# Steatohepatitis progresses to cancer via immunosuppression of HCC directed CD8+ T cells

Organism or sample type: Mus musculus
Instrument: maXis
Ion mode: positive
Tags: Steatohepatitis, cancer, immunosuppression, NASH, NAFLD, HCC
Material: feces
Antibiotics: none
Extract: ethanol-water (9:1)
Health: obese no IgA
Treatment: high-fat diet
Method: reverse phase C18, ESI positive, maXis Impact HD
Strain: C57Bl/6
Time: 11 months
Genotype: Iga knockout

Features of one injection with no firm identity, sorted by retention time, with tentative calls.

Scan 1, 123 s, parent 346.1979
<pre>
84.0434,11 C4H6NO+
86.0951,47
116.0696,35 C5H10NO2+
118.0856,9 C5H12NO2+
129.1023,8 C6H13N2O+
130.0487,7
136.0738,8
143.1217,13
175.1210,7
183.1127,8 C9H15N2O2+ loss of C6H13NO4
199.1813,34 C11H23N2O+ loss of C4H5NO5
201.1236,26 C9H17N2O3+ loss of C6H11NO3
203.1227,16
213.1274,7
215.1419,11 C13H17N3+•
217.1556,54 C10H21N2O3+ loss of C5H7NO3
218.1627,8
227.1758,50 C12H23N2O2+ loss of C3H5NO4
228.1313,8
229.1188,100 C10H17N2O4+ loss of C5H11NO2
230.1210,7
233.1521,10
247.1254,8
267.2079,12
299.0440,7
327.1618,6
344.1867,20
346.1976,84 C15H28N3O6+ (precursor)
</pre>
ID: Ion formula probably C15H28N3O6+.
Candidates for C15H27N3O6 [M+H]+, with the chance of each: Leu-Asp-Val, CC(C)CC(N)C(=O)NC(CC(=O)O)C(=O)NC(C(=O)O)C(C)C, p=0.07; Glu-Val-Val, CC(C)C(NC(=O)C(NC(=O)C(N)CCC(=O)O)C(C)C)C(=O)O, p=0.06; not listed, p=0.87

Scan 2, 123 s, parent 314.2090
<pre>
84.0807,17 C5H10N+
86.0957,29 C5H12N+
116.0691,27
130.0836,7
136.0768,23 C8H10NO+ loss of C7H18N2O3
155.0847,15 C12H11+ loss of C3H17N3O4
156.0760,13 C6H10N3O2+ loss of C9H18O2
157.0949,7
159.0660,20 C7H11O4+ loss of C8H17N3
169.1300,9
175.1191,16
176.0935,21
185.0912,17 C8H13N2O3+ loss of C7H15NO
187.1110,11 C13H15O+ loss of C2H13N3O3
199.1813,15 C11H23N2O+ loss of C4H5NO3
201.1211,14
215.1405,26 C10H19N2O3+ loss of C5H9NO
216.1240,89 C10H18NO4+ loss of C5H10N2
217.1266,13
227.1780,24
229.1521,10
266.1841,27
268.1969,16
304.1573,7
308.1436,8
312.1951,50
312.6791,22
314.2084,100 C15H28N3O4+ (precursor)
</pre>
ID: Ion C15H28N3O4+, likely [M+H]+ of C15H27N3O4; structure open. This scan alone may not settle the call.

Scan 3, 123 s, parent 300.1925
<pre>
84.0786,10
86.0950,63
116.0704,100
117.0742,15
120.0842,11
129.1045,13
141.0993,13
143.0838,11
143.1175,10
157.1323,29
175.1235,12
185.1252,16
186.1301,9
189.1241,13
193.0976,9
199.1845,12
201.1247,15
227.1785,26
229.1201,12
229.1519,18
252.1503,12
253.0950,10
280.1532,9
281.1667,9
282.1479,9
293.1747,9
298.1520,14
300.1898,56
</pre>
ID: Ion C14H26N3O4+, likely [M+H]+ of C14H25N3O4; structure open.

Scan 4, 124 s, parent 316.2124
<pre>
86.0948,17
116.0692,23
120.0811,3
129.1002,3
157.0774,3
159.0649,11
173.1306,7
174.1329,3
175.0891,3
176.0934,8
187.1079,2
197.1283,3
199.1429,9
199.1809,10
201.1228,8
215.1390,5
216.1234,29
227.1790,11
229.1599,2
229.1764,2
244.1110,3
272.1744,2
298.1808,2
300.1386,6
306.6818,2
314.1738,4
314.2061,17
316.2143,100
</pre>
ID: Ion formula probably C16H30NO5+. This scan alone may not settle the call.

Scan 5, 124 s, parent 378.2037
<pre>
84.0787,4
86.0942,6
116.0701,76 C5H10NO2+
117.0746,7
118.0842,6
119.0479,10 C6H5N3+•
120.0793,13
136.0753,100 C8H10NO+
137.0755,5
181.0989,5
213.0888,6
217.1366,8
218.1337,5
220.0964,6 C12H14NO3+ loss of C7H14N2O2
230.1107,6
235.1435,33 C13H19N2O2+ loss of C6H9NO3
236.1486,6
262.1179,11 C13H16N3O3+ loss of C6H12O2
263.1393,68 C14H19N2O3+ loss of C5H9NO2
264.1448,8
279.1383,19 C17H17N3O+•
303.1083,4
351.1925,4 C18H27N2O5+ loss of HCN
358.1461,6
362.1481,5
376.1598,6
376.2053,6
378.2036,53 C19H28N3O5+ (precursor)
</pre>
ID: Tentatively Val-Tyr-Pro, CC(C)C(N)C(=O)NC(Cc1ccc(O)cc1)C(=O)N1CCCC1C(=O)O or a related isomer (C19H27N3O5, [M+H]+). Class: Carboxylic acids and derivatives.
Candidates for C19H27N3O5 [M+H]+, with the chance of each: Val-Tyr-Pro, CC(C)C(N)C(=O)NC(Cc1ccc(O)cc1)C(=O)N1CCCC1C(=O)O, p=0.13; Tyr-Val-Pro, CC(C)C(NC(=O)C(N)Cc1ccc(O)cc1)C(=O)N1CCCC1C(=O)O, p=0.04; not listed, p=0.83

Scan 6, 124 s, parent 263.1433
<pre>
76.9835,3
83.0493,3
84.0429,5
84.0799,3
86.0953,29
95.0612,3
104.0524,18 C4H10NS+ loss of C7H13NO3
120.0805,100 C8H10N+ loss of C3H13NO3S
130.0834,7
132.1005,6
136.0758,3
146.0591,3
147.1126,3
155.0878,4 C9H15S+ loss of C2H8N2O3
157.0980,3
168.0959,3
177.0960,4
187.1012,4
188.0722,10
189.0783,3
191.0892,3
215.1401,5 C10H19N2O3+ loss of CH4S
219.1490,4
246.1192,4
263.1419,36 C11H23N2O3S+ (precursor)
</pre>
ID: Ion C11H23N2O3S+, likely [M+H]+ of C11H22N2O3S; structure open. Class: Carboxylic acids and derivatives. This scan alone may not settle the call.

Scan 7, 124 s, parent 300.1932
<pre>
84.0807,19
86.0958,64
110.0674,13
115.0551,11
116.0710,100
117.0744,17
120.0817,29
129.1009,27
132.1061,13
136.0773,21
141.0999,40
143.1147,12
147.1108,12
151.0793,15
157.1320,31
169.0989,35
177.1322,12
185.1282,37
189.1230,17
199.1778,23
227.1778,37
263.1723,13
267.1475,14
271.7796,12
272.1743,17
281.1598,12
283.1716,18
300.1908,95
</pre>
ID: Composition C14H26N3O4+; not identified further. This scan alone may not settle the call.

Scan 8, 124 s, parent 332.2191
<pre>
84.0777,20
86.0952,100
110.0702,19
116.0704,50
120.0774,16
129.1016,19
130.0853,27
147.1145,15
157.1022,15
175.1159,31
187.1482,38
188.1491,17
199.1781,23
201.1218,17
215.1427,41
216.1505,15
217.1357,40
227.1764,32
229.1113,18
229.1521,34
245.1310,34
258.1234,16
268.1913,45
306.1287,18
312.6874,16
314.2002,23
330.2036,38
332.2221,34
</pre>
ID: Ion formula probably C15H30N3O5+. Another ion of the same compound would help confirm this.
